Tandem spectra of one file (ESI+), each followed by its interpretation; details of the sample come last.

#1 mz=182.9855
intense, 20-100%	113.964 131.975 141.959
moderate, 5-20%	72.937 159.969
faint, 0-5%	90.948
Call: Reads as inorganic or metal-containing ion. Estimated probability 0.80. Observed at 91 s.

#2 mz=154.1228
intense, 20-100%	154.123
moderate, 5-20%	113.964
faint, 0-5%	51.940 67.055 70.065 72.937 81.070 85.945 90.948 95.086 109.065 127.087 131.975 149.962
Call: Reads as inorganic or metal-containing ion. Estimated probability 0.80. Observed at 91 s.

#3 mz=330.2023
intense, 20-100%	70.065 [C4H8N+] 171.113 [C8H15N2O2+ (loss of C7H13NO3)] 229.155 [C11H21N2O3+ (loss of C4H7NO2)]
moderate, 5-20%	72.081 [C4H10N+] 74.060 [C3H8NO+] 84.044 [C4H6NO+] 86.096 [C5H12N+] 128.071 [C6H10NO2+] 167.082 [C8H11N2O2+ (loss of C7H17NO3)] 184.043 199.108 [C9H15N2O3+ (loss of C6H13NO2)] 230.158 330.202 [precursor]
faint, 0-5%	155.081 [C7H11N2O2+ (loss of C8H17NO3)]
Call: Likely formula C15H27N3O5 ([M+H]+, ion C15H28N3O5+). Class: Carboxylic acids and derivatives. Estimated probability 0.97. Observed at 91 s.
Structure candidates for C15H27N3O5 [M+H]+, most likely first: Thr-Pro-Ile, CCC(C)C(NC(=O)C1CCCN1C(=O)C(N)C(C)O)C(=O)O, p=0.27 | Thr-Pro-Leu, CC(C)CC(NC(=O)C1CCCN1C(=O)C(N)C(C)O)C(=O)O, p=0.15 | none of these, p=0.58

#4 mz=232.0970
intense, 20-100%	232.097 [precursor]
moderate, 5-20%	74.060 [C3H8NO+ (loss of C10H6O2)] 102.055 [C4H8NO2+ (loss of C9H6O)] 146.060 [C9H8NO+ (loss of C4H6O2)] 188.071 [C11H10NO2+ (loss of C2H4O)]
faint, 0-5%	72.081 86.097 99.044 [C5H7O2+ (loss of C8H7NO)] 132.102 151.075 [C9H11O2+ (loss of C4H3NO)] 164.920 164.930 186.992 208.955
Call: Composition C13H14NO3+; not identified further. A better scan would help confirm this. Estimated probability 0.90. Observed at 91 s.

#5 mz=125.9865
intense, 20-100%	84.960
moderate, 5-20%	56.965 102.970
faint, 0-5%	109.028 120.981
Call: Probably not a sample metabolite as such: calcium adduct ion, CaC3H4NO2+. Estimated probability 0.65. Observed at 92 s.

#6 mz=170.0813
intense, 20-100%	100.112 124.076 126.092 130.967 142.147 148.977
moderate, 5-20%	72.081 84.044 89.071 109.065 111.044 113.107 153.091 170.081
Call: Likely formula C8H11NO3 ([M+H]+, ion C8H12NO3+). Much of the strong signal is not assigned to this ion. Observed at 92 s.

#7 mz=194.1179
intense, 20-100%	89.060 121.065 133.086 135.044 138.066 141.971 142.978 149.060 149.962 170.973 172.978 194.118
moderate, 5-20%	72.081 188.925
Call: Composition C11H16NO2+; not identified further. A better scan would help confirm this. Observed at 93 s.

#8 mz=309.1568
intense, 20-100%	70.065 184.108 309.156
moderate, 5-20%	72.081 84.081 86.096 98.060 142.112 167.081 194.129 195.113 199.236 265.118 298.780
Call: Ranked ion formulas (unconfirmed): C14H21N4O4+ 0.11. Small ions: 98.060 C5H8NO+, 86.096 C5H12N+, 84.081 C5H10N+, 72.081 C4H10N+, 70.065 C4H8N+. Often a marker: 70.065 (proline immonium); isomers are possible. Observed at 93 s.

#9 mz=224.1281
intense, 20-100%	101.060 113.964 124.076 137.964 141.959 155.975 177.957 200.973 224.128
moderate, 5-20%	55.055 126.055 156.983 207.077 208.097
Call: Composition C12H18NO3+; not identified further. A better scan would help confirm this. Much of the strong signal is not assigned to this ion. Observed at 93 s.

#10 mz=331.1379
intense, 20-100%	70.065 [C4H8N+] 86.097 [C5H12N+] 171.113 [C8H15N2O2+ (loss of C6H5N2NaO2)] 199.108 [C9H15N2O3+ (loss of C5H5N2NaO)] 229.155 [C12H20N3Na+•] 331.138 [precursor]
moderate, 5-20%	74.060 [C3H8NO+] 81.034 [C5H5O+] 84.081 [C5H10N+] 116.071 [C5H10NO2+] 132.102 [C6H14NO2+ (loss of C8H6N3NaO2)] 180.201 184.043 230.159
Call: Tentatively Cyclo-prolylglycine, O=C1NCC(=O)N2CCCC12 or a related isomer (C7H10N2O2, [2M+Na]+). Another ion of the same compound would help confirm this. Estimated probability 0.58. Observed at 94 s.

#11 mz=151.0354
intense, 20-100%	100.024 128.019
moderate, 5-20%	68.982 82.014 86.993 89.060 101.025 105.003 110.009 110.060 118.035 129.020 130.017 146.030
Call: Probably not a sample metabolite as such: magnesium adduct ion, MgC5H7N2O2+. Estimated probability 0.79. Observed at 94 s.

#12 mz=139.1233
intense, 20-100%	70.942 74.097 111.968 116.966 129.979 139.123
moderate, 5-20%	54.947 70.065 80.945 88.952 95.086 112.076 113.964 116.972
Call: Tentative composition C8H15N2+. The call may need more than this one scan. Much of the strong signal is not assigned to this ion. Observed at 97 s.

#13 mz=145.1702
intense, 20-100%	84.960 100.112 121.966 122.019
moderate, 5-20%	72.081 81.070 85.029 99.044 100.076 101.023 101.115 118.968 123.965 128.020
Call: Likely formula C8H20N2 ([M+H]+, ion C8H21N2+). Much of the strong signal is not assigned to this ion. Observed at 97 s.

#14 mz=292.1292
intense, 20-100%	188.071 [C11H10NO2+ (loss of C3H8N2O2)] 205.097 [C11H13N2O2+ (loss of C3H5NO2)] 292.130 [precursor]
moderate, 5-20%	60.045 [C2H6NO+] 70.065 [C4H8N+] 81.034 [C5H5O+] 114.055 [C5H8NO2+ (loss of C9H10N2O2)] 115.050 [C4H7N2O2+ (loss of C10H11NO2)] 130.065 [C9H8N+ (loss of C5H10N2O4)] 132.081 [C9H10N+ (loss of C5H8N2O4)] 146.060 [C9H8NO+ (loss of C5H10N2O3)] 159.092 [C10H11N2+ (loss of C4H7NO4)] 189.074 246.124 [C13H16N3O2+ (loss of CH2O2)]
Call: Likely NC(CO)C(=O)NC(Cc1c[nH]c2ccccc12)C(=O)O or a close isomer (C14H17N3O4, [M+H]+). Estimated probability 0.73. Observed at 98 s.
Structure candidates for C14H17N3O4 [M+H]+, most likely first: NC(CO)C(=O)NC(Cc1c[nH]c2ccccc12)C(=O)O, p=0.73 | none of these, p=0.27

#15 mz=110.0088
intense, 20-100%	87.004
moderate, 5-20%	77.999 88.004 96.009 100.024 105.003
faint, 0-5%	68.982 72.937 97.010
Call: Probably not a sample metabolite as such: magnesium adduct ion, MgC3H4NO2+. Estimated probability 0.94. Observed at 98 s.

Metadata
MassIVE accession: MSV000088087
